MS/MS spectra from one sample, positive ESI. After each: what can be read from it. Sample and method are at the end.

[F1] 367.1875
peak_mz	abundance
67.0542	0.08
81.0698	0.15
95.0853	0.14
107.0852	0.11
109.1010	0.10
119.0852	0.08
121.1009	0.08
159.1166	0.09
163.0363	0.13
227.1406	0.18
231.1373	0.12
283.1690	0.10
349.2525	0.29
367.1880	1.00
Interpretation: Ion C21H28NaO4+, likely [M+Na]+ of C21H28O4; structure open. RT 4.9 min.
Fragment ions: 67.0542 C5H7+ | 81.0698 C6H9+ | 95.0853 C7H11+ | 107.0852 C8H11+ | 109.1010 C8H13+ | 119.0852 C9H11+ | 159.1166 C12H15+ | 163.0363 C7H8NaO3+ | 227.1406 C14H20NaO+ (C7H8O3 lost) | 231.1373 C15H19O2+ (C6H9NaO2 lost) | 283.1690 C19H23O2+ (C2H5NaO2 lost) | 367.1880 precursor

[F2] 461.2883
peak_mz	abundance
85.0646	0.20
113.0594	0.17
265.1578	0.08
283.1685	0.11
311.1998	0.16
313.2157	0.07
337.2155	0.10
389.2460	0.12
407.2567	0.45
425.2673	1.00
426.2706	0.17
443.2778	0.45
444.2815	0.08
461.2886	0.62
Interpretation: Ion C27H41O6+, likely [M+H]+ of C27H40O6; structure open. Class: Steroids and steroid derivatives. RT 5.0 min.
Fragment ions: 85.0646 C5H9O+ | 113.0594 C6H9O2+ | 283.1685 C19H23O2+ (C8H18O4 lost) | 311.1998 C21H27O2+ (C6H14O4 lost) | 313.2157 C21H29O2+ (C6H12O4 lost) | 389.2460 C27H33O2+ (H8O4 lost) | 407.2567 C27H35O3+ (3 H2O lost) | 425.2673 C27H37O4+ (2 H2O lost) | 443.2778 C27H39O5+ (H2O lost) | 461.2886 precursor

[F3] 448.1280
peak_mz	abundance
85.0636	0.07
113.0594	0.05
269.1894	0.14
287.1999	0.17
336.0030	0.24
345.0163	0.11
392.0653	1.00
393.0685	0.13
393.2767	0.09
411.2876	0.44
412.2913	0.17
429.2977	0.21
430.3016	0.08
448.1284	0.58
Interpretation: Neutral losses: C4H8 to 392.0653. Low-mass fragments fit 113.0594 C6H9O2+. Formula: undetermined. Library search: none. RT 5.0 min.

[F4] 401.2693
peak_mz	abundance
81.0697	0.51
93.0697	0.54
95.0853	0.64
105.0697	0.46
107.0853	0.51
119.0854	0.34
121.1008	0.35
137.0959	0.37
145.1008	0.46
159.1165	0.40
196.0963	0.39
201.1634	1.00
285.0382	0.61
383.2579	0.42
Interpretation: Best ion formula, uncertain: C25H37O4+. A better scan would help confirm this. RT 5.0 min.
Fragment ions: 81.0697 C6H9+ | 93.0697 C7H9+ | 95.0853 C7H11+ | 105.0697 C8H9+ | 107.0853 C8H11+ | 119.0854 C9H11+ | 137.0959 C9H13O+ | 145.1008 C11H13+ | 159.1165 C12H15+ | 201.1634 C15H21+ | 383.2579 C25H35O3+ (H2O lost)

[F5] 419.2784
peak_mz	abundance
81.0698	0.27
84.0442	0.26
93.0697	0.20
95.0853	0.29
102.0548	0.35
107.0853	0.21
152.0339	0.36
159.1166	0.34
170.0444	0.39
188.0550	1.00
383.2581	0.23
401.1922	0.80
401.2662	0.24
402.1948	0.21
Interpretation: Composition C25H39O5+; not identified further. A better scan would help confirm this. RT 5.0 min.

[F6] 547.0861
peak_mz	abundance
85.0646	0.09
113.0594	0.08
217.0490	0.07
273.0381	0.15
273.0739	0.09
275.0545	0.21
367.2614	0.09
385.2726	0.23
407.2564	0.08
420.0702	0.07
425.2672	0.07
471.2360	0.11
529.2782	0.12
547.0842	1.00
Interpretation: Composition C28H19O12+; not identified further. A better scan would help confirm this. RT 5.0 min.

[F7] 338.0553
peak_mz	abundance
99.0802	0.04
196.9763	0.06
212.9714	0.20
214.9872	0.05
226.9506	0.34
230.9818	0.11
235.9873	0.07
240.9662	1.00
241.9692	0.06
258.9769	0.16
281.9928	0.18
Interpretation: Reads as inorganic or metal-containing ion. RT 5.0 min.

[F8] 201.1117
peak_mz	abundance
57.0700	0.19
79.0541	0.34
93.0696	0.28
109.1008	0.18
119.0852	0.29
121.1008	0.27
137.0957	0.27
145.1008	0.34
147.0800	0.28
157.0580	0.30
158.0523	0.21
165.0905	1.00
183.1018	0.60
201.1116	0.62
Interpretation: Ion C10H17O4+, likely [M+H]+ of C10H16O4; structure open. RT 5.0 min.
Fragment ions: 57.0700 C4H9+ (C6H8O4 lost) | 79.0541 C6H7+ (C4H10O4 lost) | 93.0696 C7H9+ (C3H8O4 lost) | 109.1008 C8H13+ (C2H4O4 lost) | 119.0852 C9H11+ (CH6O4 lost) | 137.0957 C9H13O+ (CH2O2 + H2O lost) | 147.0800 C10H11O+ (3 H2O lost) | 165.0905 C10H13O2+ (2 H2O lost) | 183.1018 C10H15O3+ (H2O lost) | 201.1116 precursor

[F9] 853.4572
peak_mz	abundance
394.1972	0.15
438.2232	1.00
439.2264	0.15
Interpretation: Best ion formula, uncertain: C48H66N2NaO10+. Another ion of the same compound would help confirm this. RT 5.0 min.
Fragment ions: 394.1972 C22H29NNaO4+ | 438.2232 C24H33NNaO5+

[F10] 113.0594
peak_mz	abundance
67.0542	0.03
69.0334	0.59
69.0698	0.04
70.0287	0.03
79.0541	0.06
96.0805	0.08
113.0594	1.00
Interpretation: [M+H-H2O]+ of C6H10O3; best candidate, uncertain: (Hydroxyethyl)methacrylate, C=C(C)C(=O)OCCO. RT 5.0 min.
Fragment ions: 67.0542 C5H7+ (CH2O2 lost) | 69.0334 C4H5O+ (C2H4O lost) | 69.0698 C5H9+ (CO2 lost) | 113.0594 precursor
Chance of each structure for C6H10O3 [M+H-H2O]+: (Hydroxyethyl)methacrylate, C=C(C)C(=O)OCCO, p=67% | none of these, p=33%

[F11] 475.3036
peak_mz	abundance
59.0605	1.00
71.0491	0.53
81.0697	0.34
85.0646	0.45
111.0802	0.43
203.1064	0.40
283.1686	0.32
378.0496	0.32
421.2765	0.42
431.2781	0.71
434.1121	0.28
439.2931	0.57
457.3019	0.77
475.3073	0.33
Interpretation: Best ion formula, uncertain: C28H43O6+. A better scan would help confirm this. RT 5.0 min.
Fragment ions: 71.0491 C4H7O+ | 81.0697 C6H9+ | 85.0646 C5H9O+ | 111.0802 C7H11O+ | 203.1064 C13H15O2+ | 283.1686 C19H23O2+ (C9H20O4 lost) | 431.2781 C26H39O5+ (C2H4O lost) | 475.3073 precursor

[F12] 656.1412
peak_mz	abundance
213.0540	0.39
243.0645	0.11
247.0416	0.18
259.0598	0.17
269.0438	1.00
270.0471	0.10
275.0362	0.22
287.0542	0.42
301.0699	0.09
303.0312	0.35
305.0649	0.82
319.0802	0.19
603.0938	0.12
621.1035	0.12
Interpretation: Ion C31H30NO13S+, likely [M+NH4]+ of C31H26O13S; structure open. RT 5.0 min.
Fragment ions: 213.0540 C13H9O3+ | 243.0645 C14H11O4+ | 247.0416 C13H11O3S+ | 259.0598 C14H11O5+ | 269.0438 C15H9O5+ | 275.0362 C14H11O4S+ | 287.0542 C15H11O6+ | 301.0699 C16H13O6+ | 303.0312 C15H11O5S+ | 305.0649 C15H13O7+ | 319.0802 C16H15O7+ | 603.0938 C31H23O11S+ (2 H2O + NH3 lost) | 621.1035 C31H25O12S+ (H2O + NH3 lost)

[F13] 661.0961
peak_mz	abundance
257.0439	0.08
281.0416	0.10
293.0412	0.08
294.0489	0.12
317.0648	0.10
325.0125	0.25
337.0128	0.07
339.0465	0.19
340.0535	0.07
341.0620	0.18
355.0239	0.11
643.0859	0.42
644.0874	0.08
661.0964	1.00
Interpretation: Ion C31H26NaO13S+, likely [M+Na]+ of C31H26O13S; structure open. Another ion of the same compound would help confirm this. RT 5.1 min.
Fragment ions: 257.0439 C14H9O5+ | 643.0859 C31H24NaO12S+ (H2O lost) | 661.0964 precursor

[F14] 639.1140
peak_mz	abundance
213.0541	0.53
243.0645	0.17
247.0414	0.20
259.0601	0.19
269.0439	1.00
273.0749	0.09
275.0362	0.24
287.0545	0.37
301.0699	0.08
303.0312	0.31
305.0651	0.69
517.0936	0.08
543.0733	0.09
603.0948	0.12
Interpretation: Best ion formula, uncertain: C31H27O13S+. Another ion of the same compound would help confirm this. RT 5.1 min.
Fragment ions: 213.0541 C13H9O3+ | 243.0645 C14H11O4+ | 247.0414 C13H11O3S+ | 259.0601 C14H11O5+ | 269.0439 C15H9O5+ | 273.0749 C15H13O5+ | 275.0362 C14H11O4S+ | 287.0545 C15H11O6+ | 301.0699 C16H13O6+ | 303.0312 C15H11O5S+ | 305.0651 C15H13O7+ | 517.0936 C28H21O8S+ (C3H6O5 lost) | 543.0733 C29H19O9S+ (C2H8O4 lost) | 603.0948 C31H23O11S+ (2 H2O lost)

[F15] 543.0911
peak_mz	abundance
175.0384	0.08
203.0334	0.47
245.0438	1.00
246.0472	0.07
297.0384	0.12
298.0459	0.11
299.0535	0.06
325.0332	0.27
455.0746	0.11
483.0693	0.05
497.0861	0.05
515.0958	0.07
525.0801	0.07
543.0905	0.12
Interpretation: Ion C29H19O11+, likely [M+H]+ of C29H18O11; structure open. RT 5.1 min.
Fragment ions: 175.0384 C10H7O3+ | 203.0334 C11H7O4+ | 245.0438 C13H9O5+ | 297.0384 C16H9O6+ | 298.0459 C16H10O6+• | 299.0535 C16H11O6+ | 325.0332 C17H9O7+ | 455.0746 C26H15O8+ (C3H4O3 lost) | 483.0693 C27H15O9+ (C2H4O2 lost) | 497.0861 C28H17O9+ (CH2O2 lost) | 515.0958 C28H19O10+ (CO lost) | 525.0801 C29H17O10+ (H2O lost) | 543.0905 precursor

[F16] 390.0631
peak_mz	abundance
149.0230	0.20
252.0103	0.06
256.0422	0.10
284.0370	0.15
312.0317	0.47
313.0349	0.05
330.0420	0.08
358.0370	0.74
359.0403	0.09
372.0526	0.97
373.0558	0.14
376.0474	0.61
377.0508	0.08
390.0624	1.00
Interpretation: Ion C18H16NO7S+, likely [M+H]+ of C18H15NO7S; structure open. RT 5.1 min.
Fragment ions: 149.0230 C8H5O3+ | 256.0422 C14H10NO2S+ (C4H6O5 lost) | 284.0370 C15H10NO3S+ (C3H6O4 lost) | 312.0317 C16H10NO4S+ (C2H6O3 lost) | 330.0420 C16H12NO5S+ (C2H4O2 lost) | 358.0370 C17H12NO6S+ (CH4O lost) | 372.0526 C18H14NO6S+ (H2O lost) | 376.0474 C17H14NO7S+ (CH2 lost) | 390.0624 precursor

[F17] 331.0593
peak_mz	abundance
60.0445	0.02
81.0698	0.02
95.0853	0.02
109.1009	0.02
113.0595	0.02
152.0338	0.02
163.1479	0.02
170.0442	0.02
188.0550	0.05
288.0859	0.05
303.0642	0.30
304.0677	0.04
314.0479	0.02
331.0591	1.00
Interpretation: Best ion formula, uncertain: C20H11O5+. Possibly formed in the source. RT 5.1 min.
Fragment ions: 303.0642 C19H11O4+ (CO lost) | 331.0591 precursor

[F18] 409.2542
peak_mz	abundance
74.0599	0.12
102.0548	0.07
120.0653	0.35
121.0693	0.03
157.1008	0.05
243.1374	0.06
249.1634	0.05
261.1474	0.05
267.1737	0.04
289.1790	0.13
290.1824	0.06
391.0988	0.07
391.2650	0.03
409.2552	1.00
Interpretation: Best ion formula, uncertain: C21H38NaO6+. Another ion of the same compound would help confirm this. RT 5.1 min.

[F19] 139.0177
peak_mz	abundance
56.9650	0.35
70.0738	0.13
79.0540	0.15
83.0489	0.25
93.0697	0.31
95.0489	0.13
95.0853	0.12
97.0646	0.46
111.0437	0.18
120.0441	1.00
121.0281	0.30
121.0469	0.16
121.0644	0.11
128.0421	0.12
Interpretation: Likely calcium adduct ion: CaC4H7N2O+. A better scan would help confirm this. RT 5.1 min.

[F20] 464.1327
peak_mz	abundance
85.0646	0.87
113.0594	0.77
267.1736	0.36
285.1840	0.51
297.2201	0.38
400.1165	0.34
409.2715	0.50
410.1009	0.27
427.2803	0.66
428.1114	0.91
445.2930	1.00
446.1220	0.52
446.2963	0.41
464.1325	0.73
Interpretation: Ion C25H22NO8+, likely [M+H]+ of C25H21NO8; structure open. RT 5.1 min.

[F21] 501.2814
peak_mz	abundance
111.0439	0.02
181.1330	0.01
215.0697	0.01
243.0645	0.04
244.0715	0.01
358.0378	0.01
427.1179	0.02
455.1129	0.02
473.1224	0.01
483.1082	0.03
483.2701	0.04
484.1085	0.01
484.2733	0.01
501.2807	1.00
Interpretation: Neutral losses: H2O to 483.2701. Low-mass fragments fit 111.0439 C6H7O2+. Formula: undetermined. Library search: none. RT 5.1 min.

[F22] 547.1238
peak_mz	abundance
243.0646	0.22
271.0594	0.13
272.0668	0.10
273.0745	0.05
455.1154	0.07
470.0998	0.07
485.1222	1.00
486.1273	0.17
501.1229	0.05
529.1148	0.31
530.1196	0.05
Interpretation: Ion C29H23O11+, likely [M+H]+ of C29H22O11; structure open. RT 5.1 min.
Fragment ions: 243.0646 C14H11O4+ | 271.0594 C15H11O5+ | 273.0745 C15H13O5+ | 485.1222 C28H21O8+ (CH2O3 lost)

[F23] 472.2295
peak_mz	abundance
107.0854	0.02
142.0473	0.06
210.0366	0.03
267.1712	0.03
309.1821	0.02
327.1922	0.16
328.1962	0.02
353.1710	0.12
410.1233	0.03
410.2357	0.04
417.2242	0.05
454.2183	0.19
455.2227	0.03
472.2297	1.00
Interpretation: Ion C24H35NNaO7+, likely [M+Na]+ of C24H35NO7; structure open. RT 5.1 min.
Fragment ions: 107.0854 C8H11+ | 142.0473 C4H9NNaO3+ | 210.0366 C7H9NNaO5+ | 267.1712 C17H24NaO+ | 309.1821 C19H26NaO2+ (C5H9NO5 lost) | 327.1922 C19H28NaO3+ (C5H7NO4 lost) | 353.1710 C20H26NaO4+ (C4H9NO3 lost) | 417.2242 C22H34NaO6+ (C2HNO lost) | 454.2183 C24H33NNaO6+ (H2O lost) | 472.2297 precursor

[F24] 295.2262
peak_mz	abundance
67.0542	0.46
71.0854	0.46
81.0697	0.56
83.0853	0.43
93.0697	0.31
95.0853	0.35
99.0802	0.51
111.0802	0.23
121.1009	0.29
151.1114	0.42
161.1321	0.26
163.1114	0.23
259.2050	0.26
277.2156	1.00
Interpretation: A weak lead: FA 18:3;O, C18H30O3, [M+H]+. RT 5.2 min.
Fragment ions: 67.0542 C5H7+ | 71.0854 C5H11+ | 81.0697 C6H9+ | 83.0853 C6H11+ | 93.0697 C7H9+ | 95.0853 C7H11+ | 99.0802 C6H11O+ (C12H20O2 lost) | 111.0802 C7H11O+ (C11H20O2 lost) | 151.1114 C10H15O+ (C8H16O2 lost) | 161.1321 C12H17+ (C6H14O3 lost) | 163.1114 C11H15O+ (C7H16O2 lost) | 259.2050 C18H27O+ (2 H2O lost) | 277.2156 C18H29O2+ (H2O lost)

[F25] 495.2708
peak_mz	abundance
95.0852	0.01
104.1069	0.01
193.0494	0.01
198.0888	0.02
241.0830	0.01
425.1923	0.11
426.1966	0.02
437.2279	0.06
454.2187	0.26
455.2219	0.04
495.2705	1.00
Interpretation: Ion C28H40NaO6+, likely [M+Na]+ of C28H40O6; structure open. RT 5.2 min.

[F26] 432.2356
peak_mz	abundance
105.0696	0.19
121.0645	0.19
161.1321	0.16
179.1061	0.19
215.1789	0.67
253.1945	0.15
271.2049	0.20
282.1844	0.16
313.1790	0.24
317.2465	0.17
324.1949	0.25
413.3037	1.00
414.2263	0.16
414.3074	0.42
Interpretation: Best ion formula, uncertain: C24H34NO6+. A better scan would help confirm this. RT 5.2 min.
Fragment ions: 105.0696 C8H9+ | 121.0645 C8H9O+ | 161.1321 C12H17+ | 179.1061 C11H15O2+ | 215.1789 C16H23+ | 253.1945 C19H25+ (C5H9NO6 lost) | 271.2049 C19H27O+ (C5H7NO5 lost) | 282.1844 C19H24NO+ (C5H10O5 lost) | 313.1790 C20H25O3+ (C4H9NO3 lost) | 317.2465 C21H33O2+ (C3HNO4 lost) | 324.1949 C21H26NO2+ (C3H8O4 lost) | 414.2263 C24H32NO5+ (H2O lost)

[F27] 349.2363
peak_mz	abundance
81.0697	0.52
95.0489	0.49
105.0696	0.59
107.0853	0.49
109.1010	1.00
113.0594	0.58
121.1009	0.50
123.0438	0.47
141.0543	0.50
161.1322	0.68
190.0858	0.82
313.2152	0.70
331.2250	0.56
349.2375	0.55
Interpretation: Ion C21H33O4+, likely [M+H]+ of C21H32O4; structure open. RT 5.2 min.
Fragment ions: 81.0697 C6H9+ | 95.0489 C6H7O+ | 105.0696 C8H9+ | 107.0853 C8H11+ | 109.1010 C8H13+ | 113.0594 C6H9O2+ | 123.0438 C7H7O2+ | 141.0543 C7H9O3+ | 161.1322 C12H17+ (C9H16O4 lost) | 313.2152 C21H29O2+ (2 H2O lost) | 331.2250 C21H31O3+ (H2O lost) | 349.2375 precursor

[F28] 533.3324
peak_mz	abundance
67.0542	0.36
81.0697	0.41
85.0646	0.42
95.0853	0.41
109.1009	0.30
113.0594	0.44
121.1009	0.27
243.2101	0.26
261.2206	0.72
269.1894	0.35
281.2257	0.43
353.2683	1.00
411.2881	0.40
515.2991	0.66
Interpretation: Ion C27H49O10+, likely [M+H]+ of C27H48O10; structure open. A better scan would help confirm this. RT 5.2 min.
Fragment ions: 67.0542 C5H7+ | 81.0697 C6H9+ | 85.0646 C5H9O+ | 95.0853 C7H11+ | 109.1009 C8H13+ | 113.0594 C6H9O2+ | 243.2101 C18H27+ | 261.2206 C18H29O+ | 269.1894 C19H25O+ | 281.2257 C21H29+ | 353.2683 C21H37O4+ (C6H12O6 lost)

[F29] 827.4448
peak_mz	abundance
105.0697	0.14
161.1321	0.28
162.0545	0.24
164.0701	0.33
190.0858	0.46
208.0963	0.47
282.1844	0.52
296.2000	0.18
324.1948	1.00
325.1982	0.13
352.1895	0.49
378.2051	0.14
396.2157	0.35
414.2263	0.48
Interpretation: Best ion formula, uncertain: C48H63N2O10+. RT 5.2 min.
Fragment ions: 105.0697 C8H9+ | 161.1321 C12H17+ | 162.0545 C9H8NO2+ | 164.0701 C9H10NO2+ | 190.0858 C11H12NO2+ | 208.0963 C11H14NO3+ | 282.1844 C19H24NO+ | 296.2000 C20H26NO+ | 324.1948 C21H26NO2+ | 352.1895 C22H26NO3+ | 378.2051 C24H28NO3+ | 396.2157 C24H30NO4+ | 414.2263 C24H32NO5+

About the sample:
Organism: Alternaria
Instrument: Q Exactive
Time: 3 weeks
Method: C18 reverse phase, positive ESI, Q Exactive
Extract: ethyl acetate
Material: fungal culture extract
Data set: Chemical and Genetic Fungal Diversity
